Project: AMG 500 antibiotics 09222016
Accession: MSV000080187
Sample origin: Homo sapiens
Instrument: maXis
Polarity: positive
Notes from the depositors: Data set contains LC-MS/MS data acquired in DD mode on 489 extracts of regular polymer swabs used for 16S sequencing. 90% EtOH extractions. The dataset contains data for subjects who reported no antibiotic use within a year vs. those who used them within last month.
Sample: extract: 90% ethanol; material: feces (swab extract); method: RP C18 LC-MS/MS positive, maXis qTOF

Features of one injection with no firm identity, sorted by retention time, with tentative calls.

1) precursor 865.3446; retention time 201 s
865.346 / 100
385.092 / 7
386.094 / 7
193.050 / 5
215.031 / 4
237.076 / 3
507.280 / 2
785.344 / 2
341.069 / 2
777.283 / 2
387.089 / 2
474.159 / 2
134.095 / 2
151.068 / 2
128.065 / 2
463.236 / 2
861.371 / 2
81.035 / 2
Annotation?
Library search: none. No formula scored well.

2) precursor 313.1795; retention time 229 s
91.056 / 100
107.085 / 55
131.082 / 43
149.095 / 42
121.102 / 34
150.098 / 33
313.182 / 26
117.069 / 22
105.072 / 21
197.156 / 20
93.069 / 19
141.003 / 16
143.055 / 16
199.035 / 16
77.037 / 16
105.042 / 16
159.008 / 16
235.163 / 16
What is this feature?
Likely formula C20H24O3 ([M+H]+, ion C20H25O3+).

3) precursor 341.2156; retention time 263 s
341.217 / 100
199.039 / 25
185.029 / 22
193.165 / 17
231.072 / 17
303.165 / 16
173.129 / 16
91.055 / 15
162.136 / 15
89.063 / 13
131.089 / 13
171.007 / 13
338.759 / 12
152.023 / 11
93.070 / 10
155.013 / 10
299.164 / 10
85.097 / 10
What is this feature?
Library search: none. No formula scored well. Low-mass fragments fit 93.070 C7H9+, 91.055 C7H7+. Often a marker: 91.055 (benzyl or tropylium); isomers are possible.

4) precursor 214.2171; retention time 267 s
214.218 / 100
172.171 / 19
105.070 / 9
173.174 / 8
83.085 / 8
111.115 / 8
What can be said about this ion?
Tentative composition C13H28NO+. A better scan would help confirm this.

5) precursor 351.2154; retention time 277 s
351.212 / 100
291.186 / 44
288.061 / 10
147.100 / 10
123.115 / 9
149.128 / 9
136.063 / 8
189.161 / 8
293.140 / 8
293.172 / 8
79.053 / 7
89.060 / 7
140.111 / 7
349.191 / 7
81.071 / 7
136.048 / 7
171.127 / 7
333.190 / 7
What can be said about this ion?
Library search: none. No formula scored well. Low-mass fragments fit 149.128 C6H17N2O2+, 89.060 C4H9O2+. Often a marker: 89.060 (polyethylene glycol unit); isomers are possible.

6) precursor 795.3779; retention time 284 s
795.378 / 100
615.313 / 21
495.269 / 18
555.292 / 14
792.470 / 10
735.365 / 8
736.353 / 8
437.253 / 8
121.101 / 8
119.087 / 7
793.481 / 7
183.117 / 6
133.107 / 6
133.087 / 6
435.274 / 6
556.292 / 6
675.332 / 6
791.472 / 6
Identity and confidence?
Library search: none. No formula scored well. Precursor loses C6H12O6 to 615.313. Low-mass fragments fit 121.101 C9H13+.

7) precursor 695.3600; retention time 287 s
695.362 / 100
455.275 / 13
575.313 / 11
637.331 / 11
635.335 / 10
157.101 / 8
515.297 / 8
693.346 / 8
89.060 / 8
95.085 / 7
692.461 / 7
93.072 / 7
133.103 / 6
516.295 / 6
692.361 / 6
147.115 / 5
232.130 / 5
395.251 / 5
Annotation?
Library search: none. No formula scored well. Precursor loses C2H4O2 to 635.335, C6H12O6 to 515.297. Low-mass fragments fit 157.101 C12H13+, 95.085 C7H11+, 89.060 C4H9O2+. Often a marker: 89.060 (polyethylene glycol unit); isomers are possible.

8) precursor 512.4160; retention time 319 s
89.060 / 100 C4H9O2+
133.086 / 89 C6H13O3+
495.389 / 78 C26H55O8+ (loss of NH3)
177.110 / 48
257.247 / 34 C16H33O2+
327.202 / 33 C14H31O8+
512.415 / 23 precursor
496.389 / 16
213.221 / 11 C14H29O+
85.102 / 11 C6H13+
301.274 / 11
283.175 / 11 C12H27O7+
169.193 / 10
113.131 / 10 C8H17+
87.044 / 7 C4H7O2+
221.135 / 7
239.151 / 7
328.204 / 6
Identity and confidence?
Tentatively Dodecylheptaglycol, CCCCCCCCCCCCOCCOCCOCCOCCOCCOCCOCCO or a related isomer (C26H54O8, [M+NH4]+). Likely class: Organooxygen compounds.
Candidates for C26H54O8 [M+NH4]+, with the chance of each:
  Dodecylheptaglycol, CCCCCCCCCCCCOCCOCCOCCOCCOCCOCCOCCO 0.68
  none of these 0.32

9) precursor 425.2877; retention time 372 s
425.288 / 100 precursor
89.060 / 32
133.085 / 25
80.056 / 10
423.278 / 5
155.098 / 5
85.104 / 5
146.094 / 4
90.066 / 4
283.262 / 3 C18H35O2+
102.070 / 3
177.109 / 2
81.070 / 2 C6H9+
205.991 / 2
134.092 / 2
178.115 / 2
109.102 / 2 C8H13+
88.048 / 2
Annotation?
Tentatively Span 40, CCCCCCCCCCCCCCCC(=O)OCC(O)C1OCC(O)C1O or a related isomer (C22H42O6, [M+Na]+).
Candidates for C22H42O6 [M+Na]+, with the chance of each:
  Span 40, CCCCCCCCCCCCCCCC(=O)OCC(O)C1OCC(O)C1O 0.61
  none of these 0.39

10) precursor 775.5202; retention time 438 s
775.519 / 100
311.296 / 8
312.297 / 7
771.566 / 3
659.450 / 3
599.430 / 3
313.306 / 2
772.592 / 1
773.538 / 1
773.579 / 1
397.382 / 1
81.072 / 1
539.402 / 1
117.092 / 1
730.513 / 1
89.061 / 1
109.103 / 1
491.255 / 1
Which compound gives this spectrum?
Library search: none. No formula scored well. Low-mass fragments fit 117.092 C6H13O2+.

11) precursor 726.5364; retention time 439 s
311.294 / 100 C20H39O2+
726.537 / 26 precursor
312.298 / 20
133.087 / 2
205.108 / 2
Which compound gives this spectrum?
Likely formula C37H72O12 ([M+NH4]+, ion C37H76NO12+).
Candidates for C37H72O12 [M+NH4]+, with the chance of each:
  CCCCCCCCCCCCCCCCCC(=O)OCCOCCOCCOCCOCCOCCOCCOCCOCCC(=O)O 0.45
  CCCCCCCCCCCCCCCCCC(=O)OCCOCCOCCOCCOCCOCCOCCOCCOCC(=O)OC 0.20
  none of these 0.35

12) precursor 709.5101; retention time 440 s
311.294 / 100 C20H39O2+
312.297 / 22
325.311 / 18 C21H41O2+
313.302 / 4
89.059 / 4
326.309 / 3
133.085 / 2
87.045 / 2
177.111 / 2
Identity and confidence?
Tentatively CCCCCCCCCCCCCCCCCC(=O)OCCOCCOCCOCCOCCOCCOCCOCCOCCC(=O)O or a related isomer (C37H72O12, [M+H]+).
Candidates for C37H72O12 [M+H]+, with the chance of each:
  CCCCCCCCCCCCCCCCCC(=O)OCCOCCOCCOCCOCCOCCOCCOCCOCCC(=O)O 0.37
  CCCCCCCCCCCCCCCCCC(=O)OCCOCCOCCOCCOCCOCCOCCOCCOCC(=O)OC 0.19
  none of these 0.44

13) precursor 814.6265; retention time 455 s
339.326 / 100 C22H43O2+
814.625 / 27
340.329 / 20
797.598 / 10 C42H85O13+ (loss of NH3)
133.087 / 6 C6H13O3+
89.060 / 6 C4H9O2+
87.046 / 4
311.295 / 4
798.601 / 3
341.336 / 3
177.111 / 2
What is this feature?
Likely formula C42H84O13 ([M+NH4]+, ion C42H88NO13+).
Candidates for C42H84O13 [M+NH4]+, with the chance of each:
  CCCCCCCCCCCCCCCCCCCC(=O)OCCOCCOCCOCCOCCOCCOCCOCCOCCOCCOCCO (in silico) 0.19
  none of these 0.81

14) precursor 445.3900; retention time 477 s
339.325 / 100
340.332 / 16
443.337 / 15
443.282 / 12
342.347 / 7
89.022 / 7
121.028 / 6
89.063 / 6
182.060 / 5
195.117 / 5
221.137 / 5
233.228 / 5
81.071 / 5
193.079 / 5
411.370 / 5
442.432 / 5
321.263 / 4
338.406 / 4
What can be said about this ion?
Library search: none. Ranked ion formulas (unconfirmed): C26H53O5+ 0.44.

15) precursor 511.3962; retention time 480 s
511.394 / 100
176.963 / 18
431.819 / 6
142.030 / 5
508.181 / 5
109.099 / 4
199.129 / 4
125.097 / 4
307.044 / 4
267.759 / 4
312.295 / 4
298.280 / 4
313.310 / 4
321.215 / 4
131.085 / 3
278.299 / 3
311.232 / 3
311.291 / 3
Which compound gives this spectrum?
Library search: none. No formula scored well. Low-mass fragments fit 131.085 C10H11+, 125.097 C8H13O+.

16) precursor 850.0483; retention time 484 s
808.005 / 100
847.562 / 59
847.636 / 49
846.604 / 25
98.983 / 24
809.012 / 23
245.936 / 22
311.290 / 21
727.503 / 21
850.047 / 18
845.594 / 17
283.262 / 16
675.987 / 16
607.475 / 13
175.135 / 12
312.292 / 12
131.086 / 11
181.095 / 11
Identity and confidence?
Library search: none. No formula scored well. Precursor loses C3H6 to 808.005. Low-mass fragments fit 131.086 C10H11+.

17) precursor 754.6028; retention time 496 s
367.358 / 100 C24H47O2+
283.263 / 78 C18H35O2+
754.602 / 24 precursor
368.364 / 19
311.294 / 14 C20H39O2+
255.234 / 12
455.462 / 8
89.059 / 7
411.387 / 6
81.071 / 6
119.085 / 6 C9H11+
737.574 / 5 C40H81O11+ (loss of NH3)
369.362 / 4
117.089 / 4
133.083 / 4
98.985 / 4
177.110 / 4
109.102 / 4
Which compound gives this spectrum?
Likely formula C40H80O11 ([M+NH4]+, ion C40H84NO11+).
Candidates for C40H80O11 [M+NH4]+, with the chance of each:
  CCCCCCCCCCCCCCCCCCCCCC(=O)OCCOCCOCCOCCOCCOCCOCCOCCOCCO (in silico) 0.16
  none of these 0.84

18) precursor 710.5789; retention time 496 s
367.357 / 100 C24H47O2+
368.359 / 23
693.554 / 8 C38H77O10+ (loss of NH3)
710.576 / 7 precursor
133.086 / 5
694.571 / 4
369.364 / 3
309.280 / 3
221.138 / 3
375.205 / 3
177.106 / 2
97.102 / 2
283.259 / 2
What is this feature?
Tentatively CCCCCCCCCCCCCCCCCCCCCC(=O)OCCOCCOCCOCCOCCOCCOCCOCCO or a related isomer (C38H76O10, [M+NH4]+).
Candidates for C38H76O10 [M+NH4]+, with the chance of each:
  CCCCCCCCCCCCCCCCCCCCCC(=O)OCCOCCOCCOCCOCCOCCOCCOCCO 0.68
  none of these 0.32

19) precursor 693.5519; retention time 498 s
367.358 / 100 C24H47O2+
368.361 / 23
89.060 / 11
133.087 / 9
283.267 / 3
691.478 / 3
117.089 / 3
177.108 / 2
Identity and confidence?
Tentatively CCCCCCCCCCCCCCCCCCCCCC(=O)OCCOCCOCCOCCOCCOCCOCCOCCO or a related isomer (C38H76O10, [M+H]+).
Candidates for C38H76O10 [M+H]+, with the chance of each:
  CCCCCCCCCCCCCCCCCCCCCC(=O)OCCOCCOCCOCCOCCOCCOCCOCCO 0.65
  none of these 0.35

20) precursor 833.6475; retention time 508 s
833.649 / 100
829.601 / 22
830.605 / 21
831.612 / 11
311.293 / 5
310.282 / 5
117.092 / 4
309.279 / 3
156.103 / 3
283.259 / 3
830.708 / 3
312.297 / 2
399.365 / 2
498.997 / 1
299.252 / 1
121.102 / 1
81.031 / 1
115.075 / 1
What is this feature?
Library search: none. No formula scored well. Low-mass fragments fit 156.103 C8H14NO2+, 121.102 C9H13+.

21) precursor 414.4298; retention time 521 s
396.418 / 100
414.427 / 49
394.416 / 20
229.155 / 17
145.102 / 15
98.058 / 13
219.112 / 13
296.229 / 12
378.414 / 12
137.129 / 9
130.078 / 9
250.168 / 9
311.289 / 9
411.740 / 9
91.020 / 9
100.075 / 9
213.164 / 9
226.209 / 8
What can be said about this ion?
Tentative composition C26H56NO2+.

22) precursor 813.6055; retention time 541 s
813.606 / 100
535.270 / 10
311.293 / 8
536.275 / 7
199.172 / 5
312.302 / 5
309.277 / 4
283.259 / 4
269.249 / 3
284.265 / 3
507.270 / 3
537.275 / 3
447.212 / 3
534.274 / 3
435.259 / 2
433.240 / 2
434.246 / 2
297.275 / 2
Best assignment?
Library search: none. No formula scored well.

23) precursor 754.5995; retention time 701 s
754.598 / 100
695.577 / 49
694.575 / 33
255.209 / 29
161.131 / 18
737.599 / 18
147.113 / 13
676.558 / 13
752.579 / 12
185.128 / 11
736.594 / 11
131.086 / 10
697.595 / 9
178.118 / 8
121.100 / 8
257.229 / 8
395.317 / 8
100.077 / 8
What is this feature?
Tentative composition C47H80NO6+.

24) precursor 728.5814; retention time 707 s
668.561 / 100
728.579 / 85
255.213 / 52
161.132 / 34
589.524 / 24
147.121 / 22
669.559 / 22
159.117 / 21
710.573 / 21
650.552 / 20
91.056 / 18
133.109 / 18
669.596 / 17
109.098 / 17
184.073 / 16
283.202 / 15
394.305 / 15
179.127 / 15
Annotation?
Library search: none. No formula scored well. Precursor loses H2O to 710.573, C2H4O2 to 668.561. Low-mass fragments fit 161.132 C12H17+, 159.117 C12H15+.

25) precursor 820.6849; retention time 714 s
283.263 / 100 C18H35O2+
820.687 / 23 precursor
284.267 / 17
255.233 / 16 C16H31O2+
311.294 / 15 C20H39O2+
312.295 / 3
256.237 / 3
What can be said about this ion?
Tentatively CCCCCCCCCCCCCCCC(=O)OCCOCCOCCOCCOCCOCCOCCOC(=O)CCCCCCCCCCCCCCC or a related isomer (C46H90O10, [M+NH4]+).
Candidates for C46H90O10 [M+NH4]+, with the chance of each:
  CCCCCCCCCCCCCCCC(=O)OCCOCCOCCOCCOCCOCCOCCOC(=O)CCCCCCCCCCCCCCC 0.54
  none of these 0.46
